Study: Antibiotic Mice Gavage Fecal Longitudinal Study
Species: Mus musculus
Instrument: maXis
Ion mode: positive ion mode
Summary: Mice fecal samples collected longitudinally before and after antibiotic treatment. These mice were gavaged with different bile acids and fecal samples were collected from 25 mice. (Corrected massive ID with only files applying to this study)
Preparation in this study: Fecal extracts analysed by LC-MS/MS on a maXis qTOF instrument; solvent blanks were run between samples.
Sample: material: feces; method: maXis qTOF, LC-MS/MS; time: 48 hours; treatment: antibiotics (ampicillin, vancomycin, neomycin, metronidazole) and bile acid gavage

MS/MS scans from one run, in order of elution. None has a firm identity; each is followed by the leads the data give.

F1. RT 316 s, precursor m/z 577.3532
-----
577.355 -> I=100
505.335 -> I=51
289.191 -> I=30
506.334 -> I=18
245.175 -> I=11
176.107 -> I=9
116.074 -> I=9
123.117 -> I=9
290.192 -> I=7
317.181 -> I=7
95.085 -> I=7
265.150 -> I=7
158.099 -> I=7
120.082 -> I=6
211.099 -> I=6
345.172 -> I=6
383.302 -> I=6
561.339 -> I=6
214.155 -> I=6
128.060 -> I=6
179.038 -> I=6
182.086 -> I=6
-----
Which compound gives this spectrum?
By mass alone: 123.117 C9H15+, 120.082 C8H10N+, 95.085 C7H11+. No formula scored well. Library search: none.

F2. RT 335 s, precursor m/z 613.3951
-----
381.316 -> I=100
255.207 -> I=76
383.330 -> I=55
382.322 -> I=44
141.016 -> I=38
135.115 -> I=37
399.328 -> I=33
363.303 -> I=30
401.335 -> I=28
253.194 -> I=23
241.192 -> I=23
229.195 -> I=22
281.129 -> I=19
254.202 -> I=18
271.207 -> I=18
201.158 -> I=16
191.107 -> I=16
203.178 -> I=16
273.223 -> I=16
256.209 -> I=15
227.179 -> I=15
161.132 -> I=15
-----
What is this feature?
By mass alone: 161.132 C12H17+. No formula scored well. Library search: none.

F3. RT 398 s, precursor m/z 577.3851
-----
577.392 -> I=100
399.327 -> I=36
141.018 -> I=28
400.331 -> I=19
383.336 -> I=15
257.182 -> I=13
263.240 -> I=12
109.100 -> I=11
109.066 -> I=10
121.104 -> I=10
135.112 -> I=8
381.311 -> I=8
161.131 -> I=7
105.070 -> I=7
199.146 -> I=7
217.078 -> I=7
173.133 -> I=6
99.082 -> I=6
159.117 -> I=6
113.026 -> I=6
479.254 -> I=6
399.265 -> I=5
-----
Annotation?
By mass alone: 173.133 C13H17+, 159.117 C12H15+, 135.112 C5H15N2O2+, 109.066 C7H9O+, 105.070 C8H9+. No formula scored well. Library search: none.

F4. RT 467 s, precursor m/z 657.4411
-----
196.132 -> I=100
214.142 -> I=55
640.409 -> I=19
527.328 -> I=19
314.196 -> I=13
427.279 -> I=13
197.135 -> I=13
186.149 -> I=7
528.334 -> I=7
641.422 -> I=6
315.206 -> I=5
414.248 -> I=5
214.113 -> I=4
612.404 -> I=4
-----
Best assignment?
Tentatively Enniatin B, CC(C)C1OC(=O)C(C(C)C)N(C)C(=O)C(C(C)C)OC(=O)C(C(C)C)N(C)C(=O)C(C(C)C)OC(=O)C(C(C)C)N(C)C1=O (C33H57N3O9, [M+NH4]+). Class: Peptidomimetics.
Chance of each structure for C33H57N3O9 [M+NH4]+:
Enniatin B, CC(C)C1OC(=O)C(C(C)C)N(C)C(=O)C(C(C)C)OC(=O)C(C(C)C)N(C)C(=O)C(C(C)C)OC(=O)C(C(C)C)N(C)C1=O 0.62
CCC(C)C1OC(=O)C(C(C)C)N(C)C(=O)C(C(C)C)OC(=O)C(C(C)C)N(C)C(=O)C(C(C)C)OC(=O)C(C(C)C)NC1=O 0.04
CC(C)CC1NC(=O)C(C(C)C)OC(=O)C(C(C)C)N(C)C(=O)C(C(C)C)OC(=O)C(C(C)C)N(C)C(=O)C(C(C)C)OC1=O (in silico) 0.03
none of these 0.31
Peaks:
186.149 = C10H20NO2+
196.132 = C9H16N4O+•
314.196 = C16H28NO5+
315.206 = C19H27N2O2+
414.248 = C21H36NO7+
527.328 = C31H45NO6+•
528.334 = C31H46NO6+

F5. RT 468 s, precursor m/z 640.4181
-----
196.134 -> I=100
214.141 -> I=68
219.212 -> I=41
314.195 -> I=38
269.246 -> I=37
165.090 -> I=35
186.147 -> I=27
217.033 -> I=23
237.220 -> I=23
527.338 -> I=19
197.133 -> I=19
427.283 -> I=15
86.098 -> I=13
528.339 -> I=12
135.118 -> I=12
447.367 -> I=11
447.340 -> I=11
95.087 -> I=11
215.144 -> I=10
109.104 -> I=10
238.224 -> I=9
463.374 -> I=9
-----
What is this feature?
Tentatively Enniatin B, CC(C)C1OC(=O)C(C(C)C)N(C)C(=O)C(C(C)C)OC(=O)C(C(C)C)N(C)C(=O)C(C(C)C)OC(=O)C(C(C)C)N(C)C1=O (C33H57N3O9, [M+H]+). Class: Peptidomimetics.
Chance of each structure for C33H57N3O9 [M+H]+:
Enniatin B, CC(C)C1OC(=O)C(C(C)C)N(C)C(=O)C(C(C)C)OC(=O)C(C(C)C)N(C)C(=O)C(C(C)C)OC(=O)C(C(C)C)N(C)C1=O 0.56
none of these 0.44
Peaks:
165.090 = C10H13O2+
196.134 = C11H18NO2+
197.133 = C15H17+
217.033 = C6H7N3O6+•
219.212 = C16H27+
314.195 = C16H28NO5+
427.283 = C22H39N2O6+
447.340 = C30H43N2O+
447.367 = C25H51O6+
463.374 = C24H51N2O6+
527.338 = C32H47O6+
528.339 = C27H48N2O8+•

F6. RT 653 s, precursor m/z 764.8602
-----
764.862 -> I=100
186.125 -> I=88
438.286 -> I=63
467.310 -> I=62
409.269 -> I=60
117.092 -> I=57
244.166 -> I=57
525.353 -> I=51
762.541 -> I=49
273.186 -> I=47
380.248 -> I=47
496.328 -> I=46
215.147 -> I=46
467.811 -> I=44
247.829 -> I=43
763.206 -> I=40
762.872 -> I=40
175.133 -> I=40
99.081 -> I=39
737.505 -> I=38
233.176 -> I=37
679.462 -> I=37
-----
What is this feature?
By mass alone: 117.092 C6H13O2+, 99.081 C6H11O+. No formula scored well. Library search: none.
